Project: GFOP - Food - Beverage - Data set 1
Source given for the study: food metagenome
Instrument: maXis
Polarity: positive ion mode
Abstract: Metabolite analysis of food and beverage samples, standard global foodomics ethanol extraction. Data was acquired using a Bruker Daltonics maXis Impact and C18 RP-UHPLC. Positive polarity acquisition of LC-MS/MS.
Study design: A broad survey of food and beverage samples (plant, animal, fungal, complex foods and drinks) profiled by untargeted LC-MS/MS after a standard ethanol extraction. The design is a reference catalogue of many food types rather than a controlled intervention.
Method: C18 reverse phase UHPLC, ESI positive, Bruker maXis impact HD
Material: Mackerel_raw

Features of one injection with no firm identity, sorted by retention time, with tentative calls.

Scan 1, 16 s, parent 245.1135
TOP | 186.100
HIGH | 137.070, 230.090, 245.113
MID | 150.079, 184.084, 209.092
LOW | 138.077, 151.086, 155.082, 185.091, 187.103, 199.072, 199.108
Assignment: Likely Palythine, COC1=C(NCC(=O)O)CC(O)(CO)CC1=N (C10H16N2O5, [M+H]+).
Peak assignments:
- 137.070 C7H9N2O+
- 150.079 C8H10N2O+•
- 151.086 C8H11N2O+ (C2H6O4 lost)
- 155.082 C7H11N2O2+ (C3H6O3 lost)
- 185.091 C8H13N2O3+ (C2H4O2 lost)
- 199.108 C9H15N2O3+ (CH2O2 lost)
- 209.092 C10H13N2O3+ (2 H2O lost)
- 230.090 C9H14N2O5+•
- 245.113 C10H17N2O5+ (precursor)
Structure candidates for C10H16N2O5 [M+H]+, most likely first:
- Palythine, COC1=C(NCC(=O)O)CC(O)(CO)CC1=N, p=81%
- none of these, p=19%

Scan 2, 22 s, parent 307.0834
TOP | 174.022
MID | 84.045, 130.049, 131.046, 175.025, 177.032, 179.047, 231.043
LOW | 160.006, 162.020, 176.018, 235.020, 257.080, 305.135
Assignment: Fragments with one fitting formula: 84.045 C4H6NO+.

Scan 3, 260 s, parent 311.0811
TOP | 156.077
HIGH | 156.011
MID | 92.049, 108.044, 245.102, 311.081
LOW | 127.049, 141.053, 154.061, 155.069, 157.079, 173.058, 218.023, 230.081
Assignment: Likely Sulfadimethoxine, COc1cc(NS(=O)(=O)c2ccc(N)cc2)nc(OC)n1 (C12H14N4O4S, [M+H]+).
Peak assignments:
- 92.049 C6H6N+
- 108.044 C6H6NO+
- 155.069 C8H11O3+
- 156.011 C6H6NO2S+
- 156.077 C6H10N3O2+
- 218.023 C6H8N3O4S+ (C6H7N lost)
- 245.102 C12H13N4O2+ (H2O2S lost)
- 311.081 C12H15N4O4S+ (precursor)
Structure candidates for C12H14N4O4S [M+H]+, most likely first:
- Sulfadimethoxine, COc1cc(NS(=O)(=O)c2ccc(N)cc2)nc(OC)n1, p=79%
- sulphamoprine, COc1cc(OC)nc(NS(=O)(=O)c2ccc(N)cc2)n1, p=9%
- Sulfadoxine, COc1ncnc(NS(=O)(=O)c2ccc(N)cc2)c1OC, p=5%
- none of these, p=7%

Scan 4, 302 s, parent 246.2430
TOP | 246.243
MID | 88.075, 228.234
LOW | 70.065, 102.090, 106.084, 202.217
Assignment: Composition C14H32NO2+; not identified further.
Peak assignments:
- 202.217 C12H28NO+ (C2H4O lost)
- 246.243 C14H32NO2+ (precursor)

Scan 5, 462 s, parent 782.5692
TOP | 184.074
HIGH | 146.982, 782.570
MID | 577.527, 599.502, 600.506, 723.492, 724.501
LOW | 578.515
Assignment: Composition C42H82NNaO8P+; not identified further.
Peak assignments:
- 146.982 C2H5NaO4P+
- 723.492 C39H73NaO8P+ (C3H9N lost)
- 782.570 C42H82NNaO8P+ (precursor)

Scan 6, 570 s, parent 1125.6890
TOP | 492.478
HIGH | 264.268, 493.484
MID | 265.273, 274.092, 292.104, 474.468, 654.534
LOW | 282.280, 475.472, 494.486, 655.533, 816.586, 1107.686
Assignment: [M+H]+ of C55H100N2O21; a weak lead is GM3 d18:1/14:0, CCCCCCCCCCCCCC=CC(O)C(COC1OC(CO)C(OC2OC(CO)C(O)C(OC3(C(=O)O)CC(O)C(NC(C)=O)C(C(O)C(O)CO)O3)C2O)C(O)C1O)NC(=O)CCCCCCCCCCCCC or something close to it. Likely class: Sphingolipids.
Peak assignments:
- 264.268 C18H34N+
- 274.092 C11H16NO7+
- 282.280 C18H36NO+
- 292.104 C14H16N2O5+•
- 474.468 C32H60NO+
- 492.478 C32H62NO2+
- 654.534 C41H70N2O4+•
Structure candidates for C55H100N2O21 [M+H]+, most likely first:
- GM3 d18:1/14:0, CCCCCCCCCCCCCC=CC(O)C(COC1OC(CO)C(OC2OC(CO)C(O)C(OC3(C(=O)O)CC(O)C(NC(C)=O)C(C(O)C(O)CO)O3)C2O)C(O)C1O)NC(=O)CCCCCCCCCCCCC, p=53%
- none of these, p=47%

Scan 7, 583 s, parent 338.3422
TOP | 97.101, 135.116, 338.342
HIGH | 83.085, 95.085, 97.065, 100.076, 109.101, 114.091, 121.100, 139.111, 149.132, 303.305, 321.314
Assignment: C22H44NO+; most likely C22H43NO as [M+H]+. No structure assigned. Likely class: Fatty Acyls.
Peak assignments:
- 83.085 C6H11+
- 95.085 C7H11+
- 97.065 C6H9O+
- 97.101 C7H13+
- 100.076 C5H10NO+
- 109.101 C8H13+
- 114.091 C6H12NO+
- 121.100 C9H13+
- 135.116 C10H15+
- 139.111 C9H15O+
- 149.132 C11H17+
- 303.305 C22H39+ (H2O + NH3 lost)
- 321.314 C22H41O+ (NH3 lost)
- 338.342 C22H44NO+ (precursor)

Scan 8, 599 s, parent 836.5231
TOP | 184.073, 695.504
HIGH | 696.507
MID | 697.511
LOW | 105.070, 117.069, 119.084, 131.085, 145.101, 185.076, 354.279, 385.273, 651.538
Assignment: Ion formula probably C49H75NO8P+.
Peak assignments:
- 131.085 C10H11+
- 354.279 C24H36NO+
- 385.273 C25H37O3+
- 695.504 C47H67O4+
- 696.507 C43H71NO4P+

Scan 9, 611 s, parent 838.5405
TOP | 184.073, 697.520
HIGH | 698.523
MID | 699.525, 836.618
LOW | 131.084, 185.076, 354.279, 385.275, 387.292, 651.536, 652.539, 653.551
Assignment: Ion formula probably C49H77NO8P+.
Peak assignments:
- 697.520 C47H69O4+
- 698.523 C43H73NO4P+

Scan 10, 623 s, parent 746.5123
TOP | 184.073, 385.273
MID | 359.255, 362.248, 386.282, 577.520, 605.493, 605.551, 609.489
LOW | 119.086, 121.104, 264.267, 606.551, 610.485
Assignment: Ion formula probably C43H73NO7P+. Likely class: Glycerophospholipids.
Peak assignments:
- 119.086 C9H11+
- 264.267 C18H34N+
- 359.255 C23H35O3+
- 362.248 C25H32NO+
- 385.273 C25H37O3+
- 605.493 C41H65O3+
- 609.489 C40H65O4+

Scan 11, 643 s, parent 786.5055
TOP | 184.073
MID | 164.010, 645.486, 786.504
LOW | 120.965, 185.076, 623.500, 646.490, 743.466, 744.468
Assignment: Ion formula probably C43H74NNaO8P+.

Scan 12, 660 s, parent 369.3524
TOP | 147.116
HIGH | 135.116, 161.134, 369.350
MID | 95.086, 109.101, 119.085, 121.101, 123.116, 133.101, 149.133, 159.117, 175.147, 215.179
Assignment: [M+H-2H2O]+ of C27H48O2; a weak lead is 5beta-cholestane-3alpha,7alpha-diol, CC(C)CCCC(C)C1CCC2C3C(O)CC4CC(O)CCC4(C)C3CCC12C or something close to it.
Peak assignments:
- 95.086 C7H11+
- 109.101 C8H13+
- 119.085 C9H11+
- 121.101 C9H13+
- 123.116 C9H15+
- 133.101 C10H13+
- 135.116 C10H15+
- 147.116 C11H15+
- 149.133 C11H17+
- 159.117 C12H15+
- 175.147 C13H19+
- 215.179 C16H23+
- 369.350 C27H45+ (precursor)
Structure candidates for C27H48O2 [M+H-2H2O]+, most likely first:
- 5-beta-cholestan-3-beta,6-beta-diol, CC(C)CCCC(C)C1CCC2C3CC(O)C4CC(O)CCC4(C)C3CCC12C, p=13%
- CC(C)CCCC(C)C1CCC2C3CCC4CC(O)CC(O)C4(C)C3CCC12C, p=6%
- 5beta-cholestane-3alpha,7alpha-diol, CC(C)CCCC(C)C1CCC2C3C(O)CC4CC(O)CCC4(C)C3CCC12C, p=5%
- 5alpha-Hydroxycholesterol, CC(C)CCCC(C)C1CCC2C3CCC4(O)CC(O)CCC4(C)C3CCC12C, p=5%
- none of these, p=71%

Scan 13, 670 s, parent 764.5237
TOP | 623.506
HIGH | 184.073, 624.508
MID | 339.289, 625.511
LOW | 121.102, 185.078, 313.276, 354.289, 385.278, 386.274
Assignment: Composition C43H75NO8P+; not identified further. Likely class: Glycerophospholipids.
Peak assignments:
- 339.289 C21H39O3+

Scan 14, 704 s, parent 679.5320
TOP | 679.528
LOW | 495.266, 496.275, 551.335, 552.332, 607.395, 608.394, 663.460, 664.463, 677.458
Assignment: Ion formula probably C39H74NaO7+. The selected precursor is its M+2 isotope peak.

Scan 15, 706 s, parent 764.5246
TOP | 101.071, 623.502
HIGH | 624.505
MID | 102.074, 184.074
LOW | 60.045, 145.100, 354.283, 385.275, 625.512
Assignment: Composition C43H75NO8P+; not identified further.
